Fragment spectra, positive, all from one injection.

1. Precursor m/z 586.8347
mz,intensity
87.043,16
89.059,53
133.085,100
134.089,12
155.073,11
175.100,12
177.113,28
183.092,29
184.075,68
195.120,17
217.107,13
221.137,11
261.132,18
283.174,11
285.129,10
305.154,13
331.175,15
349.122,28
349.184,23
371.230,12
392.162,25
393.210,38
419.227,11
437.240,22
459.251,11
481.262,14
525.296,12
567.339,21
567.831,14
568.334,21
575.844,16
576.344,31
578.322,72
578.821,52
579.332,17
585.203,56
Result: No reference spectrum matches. Formula: undetermined. Fragments with one fitting formula: 89.059 C4H9O2+, 87.043 C4H7O2+. Possible markers: 89.059 (polyethylene glycol unit). RT 3.5 min.

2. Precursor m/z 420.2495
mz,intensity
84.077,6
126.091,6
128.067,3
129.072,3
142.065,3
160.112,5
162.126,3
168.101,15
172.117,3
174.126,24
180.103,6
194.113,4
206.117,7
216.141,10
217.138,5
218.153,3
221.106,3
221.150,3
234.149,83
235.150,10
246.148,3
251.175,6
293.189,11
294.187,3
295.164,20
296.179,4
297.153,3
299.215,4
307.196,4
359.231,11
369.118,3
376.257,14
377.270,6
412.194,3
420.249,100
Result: Best ion formula, uncertain: C22H34N3O5+. Estimated probability 0.76. RT 3.6 min.
Annotated peaks: 126.091 C7H12NO+; 160.112 C11H14N+; 168.101 C9H14NO2+; 194.113 C6H16N3O4+; 206.117 C12H16NO2+; 234.149 C14H20NO2+; 251.175 C14H23N2O2+; 293.189 C21H25O+; 295.164 C15H23N2O4+; 359.231 C21H31N2O3+ loss of CH3NO2; 376.257 C21H34N3O3+ loss of CO2; 420.249 C22H34N3O5+ precursor

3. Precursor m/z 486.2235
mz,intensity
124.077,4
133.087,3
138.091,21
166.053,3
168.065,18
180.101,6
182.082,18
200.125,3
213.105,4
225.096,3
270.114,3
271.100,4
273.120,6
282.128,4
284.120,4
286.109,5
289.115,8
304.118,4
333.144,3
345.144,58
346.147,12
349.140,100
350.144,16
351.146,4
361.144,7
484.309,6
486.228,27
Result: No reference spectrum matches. Formula: undetermined. Fragments with one fitting formula: 168.065 C8H10NO3+, 138.091 C8H12NO+. RT 3.7 min.

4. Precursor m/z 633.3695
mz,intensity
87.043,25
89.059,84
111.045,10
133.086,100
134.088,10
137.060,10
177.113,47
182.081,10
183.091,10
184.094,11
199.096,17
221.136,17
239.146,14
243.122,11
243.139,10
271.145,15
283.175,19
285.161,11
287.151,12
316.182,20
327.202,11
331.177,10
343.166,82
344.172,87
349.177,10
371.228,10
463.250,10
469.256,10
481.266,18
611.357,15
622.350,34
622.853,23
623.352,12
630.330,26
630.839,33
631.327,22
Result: Best ion formula, uncertain: C28H57O15+. This scan alone may not settle the call. RT 3.6 min.

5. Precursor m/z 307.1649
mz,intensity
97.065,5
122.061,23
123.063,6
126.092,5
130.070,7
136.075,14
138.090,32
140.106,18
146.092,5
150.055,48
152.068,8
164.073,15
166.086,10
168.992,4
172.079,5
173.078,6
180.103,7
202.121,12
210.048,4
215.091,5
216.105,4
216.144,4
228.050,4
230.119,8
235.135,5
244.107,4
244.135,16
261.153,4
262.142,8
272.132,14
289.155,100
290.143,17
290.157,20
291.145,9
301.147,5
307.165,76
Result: Best ion formula, uncertain: C16H23N2O4+. This scan alone may not settle the call. Estimated probability 0.81. RT 3.6 min.
Annotated peaks: 97.065 C6H9O+; 136.075 C8H10NO+; 140.106 C8H14NO+; 150.055 C8H8NO2+; 166.086 C9H12NO2+; 262.142 C15H20NO3+ loss of CH3NO; 289.155 C16H21N2O3+ loss of H2O; 307.165 C16H23N2O4+ precursor

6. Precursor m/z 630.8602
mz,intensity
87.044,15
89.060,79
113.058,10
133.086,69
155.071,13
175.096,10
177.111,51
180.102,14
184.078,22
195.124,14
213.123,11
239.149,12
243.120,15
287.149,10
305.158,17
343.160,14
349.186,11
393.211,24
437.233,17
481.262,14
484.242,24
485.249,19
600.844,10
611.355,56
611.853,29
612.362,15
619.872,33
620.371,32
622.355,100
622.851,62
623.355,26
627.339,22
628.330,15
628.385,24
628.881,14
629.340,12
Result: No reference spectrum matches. Formula: undetermined. Fragments with one fitting formula: 133.086 C6H13O3+, 89.060 C4H9O2+, 87.044 C4H7O2+. Possible markers: 133.086 (polyethylene glycol unit), 89.060 (polyethylene glycol unit). RT 3.6 min.

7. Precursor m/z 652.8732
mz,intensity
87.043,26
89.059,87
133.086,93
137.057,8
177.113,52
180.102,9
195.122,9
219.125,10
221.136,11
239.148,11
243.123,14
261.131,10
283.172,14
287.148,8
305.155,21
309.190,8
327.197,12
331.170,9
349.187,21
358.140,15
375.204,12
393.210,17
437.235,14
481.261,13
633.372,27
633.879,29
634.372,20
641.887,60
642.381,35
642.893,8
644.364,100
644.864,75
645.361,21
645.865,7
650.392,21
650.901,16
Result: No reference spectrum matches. Formula: undetermined. Fragments with one fitting formula: 133.086 C6H13O3+, 89.059 C4H9O2+, 87.043 C4H7O2+. Possible markers: 133.086 (polyethylene glycol unit), 89.059 (polyethylene glycol unit). RT 3.6 min.

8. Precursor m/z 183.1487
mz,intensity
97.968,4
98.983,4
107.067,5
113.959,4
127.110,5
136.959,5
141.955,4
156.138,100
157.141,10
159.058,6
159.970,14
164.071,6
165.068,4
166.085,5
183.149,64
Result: Ion C10H19N2O+, likely [M+H]+ of C10H18N2O; structure open. This scan alone may not settle the call. Estimated probability 0.80. RT 3.5 min.
Annotated peaks: 156.138 C9H18NO+ loss of HCN; 183.149 C10H19N2O+ precursor

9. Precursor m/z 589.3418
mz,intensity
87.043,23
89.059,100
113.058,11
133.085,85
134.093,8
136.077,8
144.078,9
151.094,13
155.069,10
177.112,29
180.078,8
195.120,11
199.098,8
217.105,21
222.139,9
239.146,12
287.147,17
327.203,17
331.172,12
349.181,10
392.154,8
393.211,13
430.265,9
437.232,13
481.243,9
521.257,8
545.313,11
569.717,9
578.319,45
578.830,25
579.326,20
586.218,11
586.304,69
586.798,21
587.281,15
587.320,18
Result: Best ion formula, uncertain: C26H53O14+. This scan alone may not settle the call. RT 3.5 min.

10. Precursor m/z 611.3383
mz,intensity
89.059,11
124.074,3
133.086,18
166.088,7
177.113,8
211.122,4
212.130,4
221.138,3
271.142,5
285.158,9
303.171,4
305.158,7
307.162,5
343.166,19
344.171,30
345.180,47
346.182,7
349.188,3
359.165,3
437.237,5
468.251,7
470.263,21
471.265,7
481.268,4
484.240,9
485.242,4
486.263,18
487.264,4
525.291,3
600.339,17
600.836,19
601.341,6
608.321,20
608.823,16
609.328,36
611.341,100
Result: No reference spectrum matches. Formula: undetermined. Fragments with one fitting formula: 133.086 C6H13O3+, 89.059 C4H9O2+. Possible markers: 133.086 (polyethylene glycol unit), 89.059 (polyethylene glycol unit). RT 3.5 min.

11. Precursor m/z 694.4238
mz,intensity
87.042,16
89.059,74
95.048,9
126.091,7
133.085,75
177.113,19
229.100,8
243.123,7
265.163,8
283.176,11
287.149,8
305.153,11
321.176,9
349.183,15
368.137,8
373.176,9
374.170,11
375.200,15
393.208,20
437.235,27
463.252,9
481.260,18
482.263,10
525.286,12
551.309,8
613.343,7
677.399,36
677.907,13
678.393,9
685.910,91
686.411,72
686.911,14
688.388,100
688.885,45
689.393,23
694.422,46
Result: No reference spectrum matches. Formula: undetermined. Fragments with one fitting formula: 126.091 C7H12NO+, 89.059 C4H9O2+. Possible markers: 89.059 (polyethylene glycol unit). RT 3.6 min.

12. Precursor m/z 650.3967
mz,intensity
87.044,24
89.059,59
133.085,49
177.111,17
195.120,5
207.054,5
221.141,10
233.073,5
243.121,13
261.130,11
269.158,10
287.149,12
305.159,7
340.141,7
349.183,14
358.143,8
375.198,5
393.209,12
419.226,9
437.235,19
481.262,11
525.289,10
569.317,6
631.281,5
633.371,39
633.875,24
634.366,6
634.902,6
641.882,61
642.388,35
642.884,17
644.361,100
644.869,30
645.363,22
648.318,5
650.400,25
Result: Best ion formula, uncertain: C28H60NO15+. This scan alone may not settle the call. Much of the strong signal is not assigned to this ion. RT 3.6 min.

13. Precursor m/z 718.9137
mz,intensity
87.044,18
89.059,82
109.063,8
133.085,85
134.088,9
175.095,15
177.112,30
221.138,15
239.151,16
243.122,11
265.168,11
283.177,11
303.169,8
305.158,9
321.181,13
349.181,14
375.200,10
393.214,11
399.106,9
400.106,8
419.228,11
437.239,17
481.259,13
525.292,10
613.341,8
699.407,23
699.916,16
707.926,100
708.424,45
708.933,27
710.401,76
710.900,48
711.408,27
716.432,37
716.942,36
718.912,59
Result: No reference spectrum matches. Formula: undetermined. Fragments with one fitting formula: 89.059 C4H9O2+, 87.044 C4H7O2+. Possible markers: 89.059 (polyethylene glycol unit). RT 3.7 min.

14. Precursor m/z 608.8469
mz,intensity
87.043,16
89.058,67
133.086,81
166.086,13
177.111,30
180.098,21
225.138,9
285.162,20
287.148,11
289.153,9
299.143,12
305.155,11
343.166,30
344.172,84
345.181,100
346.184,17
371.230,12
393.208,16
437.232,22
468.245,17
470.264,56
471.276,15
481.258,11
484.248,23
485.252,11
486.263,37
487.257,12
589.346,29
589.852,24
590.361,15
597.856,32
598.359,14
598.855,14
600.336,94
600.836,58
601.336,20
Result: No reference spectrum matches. Formula: undetermined. Fragments with one fitting formula: 133.086 C6H13O3+, 87.043 C4H7O2+. Possible markers: 133.086 (polyethylene glycol unit). RT 3.5 min.

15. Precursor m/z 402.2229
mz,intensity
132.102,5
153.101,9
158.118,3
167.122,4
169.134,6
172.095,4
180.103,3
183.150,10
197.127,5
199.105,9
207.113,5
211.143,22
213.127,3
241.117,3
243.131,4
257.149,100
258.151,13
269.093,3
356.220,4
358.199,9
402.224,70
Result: Ion C18H32N3O7+, likely [M+H]+ of C18H31N3O7; structure open. Estimated probability 0.82. RT 3.6 min.
Annotated peaks: 132.102 C6H14NO2+; 153.101 C8H13N2O+; 169.134 C9H17N2O+; 207.113 C11H15N2O2+; 211.143 C11H19N2O2+; 257.149 C12H21N2O4+; 402.224 C18H32N3O7+ precursor

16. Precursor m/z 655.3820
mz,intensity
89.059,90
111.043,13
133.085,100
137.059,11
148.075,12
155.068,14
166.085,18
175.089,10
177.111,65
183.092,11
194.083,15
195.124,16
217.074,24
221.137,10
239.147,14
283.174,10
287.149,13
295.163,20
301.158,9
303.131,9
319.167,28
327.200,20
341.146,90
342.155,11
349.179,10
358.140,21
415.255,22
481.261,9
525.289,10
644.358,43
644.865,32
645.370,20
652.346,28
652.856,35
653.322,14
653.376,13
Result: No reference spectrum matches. Formula: undetermined. Fragments with one fitting formula: 89.059 C4H9O2+. Possible markers: 89.059 (polyethylene glycol unit). RT 3.6 min.

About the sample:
Organism: Homo sapiens
MS platform: maXis impact HD
Extract: 90% ethanol-water
Material: stool (fecal swab)
Method: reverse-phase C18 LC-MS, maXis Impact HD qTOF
Data set: American Gut Phase 1 - Metabolomics
